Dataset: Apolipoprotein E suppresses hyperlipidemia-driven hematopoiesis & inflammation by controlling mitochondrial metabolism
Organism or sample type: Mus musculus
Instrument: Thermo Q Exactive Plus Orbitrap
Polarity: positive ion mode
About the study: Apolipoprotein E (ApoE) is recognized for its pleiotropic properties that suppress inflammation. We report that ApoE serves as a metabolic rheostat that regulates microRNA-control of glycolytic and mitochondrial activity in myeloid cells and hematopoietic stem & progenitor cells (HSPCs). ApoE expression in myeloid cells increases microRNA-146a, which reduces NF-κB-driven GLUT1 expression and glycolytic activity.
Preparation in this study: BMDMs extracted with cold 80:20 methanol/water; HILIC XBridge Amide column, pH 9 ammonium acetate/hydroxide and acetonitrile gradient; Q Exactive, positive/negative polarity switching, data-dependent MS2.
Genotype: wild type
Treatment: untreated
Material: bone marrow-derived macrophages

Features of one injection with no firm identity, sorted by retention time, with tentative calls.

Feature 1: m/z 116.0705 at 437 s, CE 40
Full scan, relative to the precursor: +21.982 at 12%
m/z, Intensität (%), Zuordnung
116.0707, 28, precursor
98.0965, 13, 
98.0601, 5, C5H8NO+ (H2O lost)
81.0699, 35, 
70.0652, 100, C4H8N+ pyrrolinium (proline/pyrrolidine immonium)
60.0447, 15, C2H6NO+ (C3H4O lost)
Assignment: Likely Proline, O=C(O)C1CCCN1 (C5H9NO2, [M+H]+).
Ranked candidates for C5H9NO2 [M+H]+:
  Proline, O=C(O)C1CCCN1 0.76
  not listed 0.24

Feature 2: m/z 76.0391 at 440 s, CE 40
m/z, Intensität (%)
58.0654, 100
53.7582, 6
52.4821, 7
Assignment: Ion formula probably C2H6NO2+. A better scan would help confirm this. Much of the strong signal is not assigned to this ion. The spectrum may be mixed.

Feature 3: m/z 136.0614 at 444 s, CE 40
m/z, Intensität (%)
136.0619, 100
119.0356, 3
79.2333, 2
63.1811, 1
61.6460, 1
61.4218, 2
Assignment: The ion is C5H6N5+. A better scan would help confirm this.

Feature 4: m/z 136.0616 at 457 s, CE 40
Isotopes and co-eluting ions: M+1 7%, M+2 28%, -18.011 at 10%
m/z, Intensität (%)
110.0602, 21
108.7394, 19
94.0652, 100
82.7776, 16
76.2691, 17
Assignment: Ion formula probably C5H6N5+. A better scan would help confirm this. Much of the strong signal is not assigned to this ion.

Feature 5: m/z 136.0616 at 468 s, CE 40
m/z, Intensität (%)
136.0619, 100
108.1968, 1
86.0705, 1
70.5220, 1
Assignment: The ion is C5H6N5+. A better scan would help confirm this.

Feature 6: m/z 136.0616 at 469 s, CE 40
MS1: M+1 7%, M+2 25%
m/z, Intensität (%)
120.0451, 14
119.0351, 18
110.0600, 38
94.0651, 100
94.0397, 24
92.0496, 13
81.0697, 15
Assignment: Ion formula probably C5H6N5+. A better scan would help confirm this. Much of the strong signal is not assigned to this ion.

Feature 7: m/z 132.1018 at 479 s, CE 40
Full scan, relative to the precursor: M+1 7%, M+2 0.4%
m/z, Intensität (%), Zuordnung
86.0964, 100, C5H12N+ (CH2O2 lost)
69.0700, 10, C5H9+ (CH5NO2 lost)
Assignment: C6H14NO2+; most likely C6H13NO2 as [M+H]+. No structure assigned. Class: Carboxylic acids and derivatives.
Ranked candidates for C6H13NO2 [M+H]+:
  Isoleucine, CCC(C)C(N)C(=O)O 0.30
  Norleucine, CCCCC(N)C(=O)O 0.06
  not listed 0.64

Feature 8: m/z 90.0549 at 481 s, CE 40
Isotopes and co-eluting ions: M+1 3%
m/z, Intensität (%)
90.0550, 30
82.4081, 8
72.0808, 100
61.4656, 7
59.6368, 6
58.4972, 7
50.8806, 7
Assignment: The ion is C3H8NO2+. A better scan would help confirm this. Much of the strong signal is not assigned to this ion.

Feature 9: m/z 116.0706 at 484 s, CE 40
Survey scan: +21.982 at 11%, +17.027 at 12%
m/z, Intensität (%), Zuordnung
116.0706, 29, precursor
70.0652, 100, C4H8N+ (CH2O2 lost)
Assignment: Likely Proline, O=C(O)C1CCCN1 or a close isomer (C5H9NO2, [M+H]+). Class: Carboxylic acids and derivatives.
Ranked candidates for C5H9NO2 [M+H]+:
  Proline, O=C(O)C1CCCN1 0.24
  not listed 0.76

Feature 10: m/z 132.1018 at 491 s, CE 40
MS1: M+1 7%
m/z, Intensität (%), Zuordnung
86.0964, 100, C5H12N+ (CH2O2 lost)
69.0701, 6, C5H9+ (CH5NO2 lost)
Assignment: Tentatively Isoleucine, CCC(C)C(N)C(=O)O or a related isomer (C6H13NO2, [M+H]+). Class: Carboxylic acids and derivatives.
Ranked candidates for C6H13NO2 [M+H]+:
  Isoleucine, CCC(C)C(N)C(=O)O 0.32
  Leucine, CC(C)CC(N)C(=O)O 0.09
  Norleucine, CCCCC(N)C(=O)O 0.03
  not listed 0.56

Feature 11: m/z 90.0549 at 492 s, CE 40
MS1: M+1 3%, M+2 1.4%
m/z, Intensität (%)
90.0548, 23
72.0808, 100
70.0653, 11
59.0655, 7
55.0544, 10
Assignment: The ion is C3H8NO2+. Much of the strong signal is not assigned to this ion.

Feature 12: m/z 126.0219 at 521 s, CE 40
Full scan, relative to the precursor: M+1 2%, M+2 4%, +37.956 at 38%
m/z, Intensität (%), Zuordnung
126.0220, 100, precursor
108.0113, 54, C2H6NO2S+ (H2O lost)
97.1597, 3, 
80.3077, 3, 
74.2354, 3, 
55.7150, 2, 
51.5418, 2, 
Assignment: C2H8NO3S+; most likely C2H7NO3S as [M+H]+. No structure assigned. A better scan would help confirm this.
Ranked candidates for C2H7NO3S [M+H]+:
  Taurine, NCCS(=O)(=O)O 0.44
  not listed 0.56

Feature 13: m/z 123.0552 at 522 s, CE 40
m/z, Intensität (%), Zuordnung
123.0554, 100, precursor
120.1299, 1, 
106.0289, 1, C6H4NO+ (NH3 lost)
96.0444, 3, C5H6NO+ (HCN lost)
95.0492, 1, 
80.0495, 9, C5H6N+ (HNCO lost)
79.0183, 1, C5H3O+ (CH4N2 lost)
68.9410, 1, 
59.0025, 1, 
Assignment: Tentatively Nicotinamide, NC(=O)c1cccnc1 or a related isomer (C6H6N2O, [M+H]+). Class: Pyridines and derivatives. The spectrum may be mixed.
Ranked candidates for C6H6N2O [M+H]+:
  Nicotinamide, NC(=O)c1cccnc1 0.42
  not listed 0.58

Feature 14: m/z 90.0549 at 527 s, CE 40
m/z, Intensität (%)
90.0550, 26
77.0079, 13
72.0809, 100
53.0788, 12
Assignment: Ion formula probably C3H8NO2+. Much of the strong signal is not assigned to this ion.

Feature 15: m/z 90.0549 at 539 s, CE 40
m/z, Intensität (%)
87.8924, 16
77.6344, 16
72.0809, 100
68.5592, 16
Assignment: The ion is C3H8NO2+. A better scan would help confirm this. Much of the strong signal is not assigned to this ion.

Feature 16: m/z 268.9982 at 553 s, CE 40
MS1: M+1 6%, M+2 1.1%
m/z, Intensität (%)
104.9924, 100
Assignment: Likely salt cluster ion: C6H9O6Na4+. A better scan would help confirm this.

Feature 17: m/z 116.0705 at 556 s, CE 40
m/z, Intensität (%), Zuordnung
116.0707, 28, precursor
107.7596, 2, 
70.0652, 100, C4H8N+ (CH2O2 lost)
Assignment: C5H10NO2+; most likely C5H9NO2 as [M+H]+. No structure assigned. Class: Carboxylic acids and derivatives. A better scan would help confirm this.
Ranked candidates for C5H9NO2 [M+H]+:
  Proline, O=C(O)C1CCCN1 0.32
  Allylglycine, C=CCC(N)C(=O)O 0.04
  not listed 0.64

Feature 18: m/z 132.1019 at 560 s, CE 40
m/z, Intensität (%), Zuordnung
86.0965, 100, C5H12N+ (CH2O2 lost)
69.0701, 7, C5H9+ (CH5NO2 lost)
Assignment: C6H14NO2+; most likely C6H13NO2 as [M+H]+. No structure assigned. Class: Carboxylic acids and derivatives.
Ranked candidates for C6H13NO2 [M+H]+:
  Leucine, CC(C)CC(N)C(=O)O 0.34
  Isoleucine, CCC(C)C(N)C(=O)O 0.08
  Norleucine, CCCCC(N)C(=O)O 0.03
  not listed 0.55

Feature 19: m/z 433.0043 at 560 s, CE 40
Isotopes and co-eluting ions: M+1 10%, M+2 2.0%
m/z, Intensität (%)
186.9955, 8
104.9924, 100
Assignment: Likely salt cluster ion: C10H15O10Na6+.
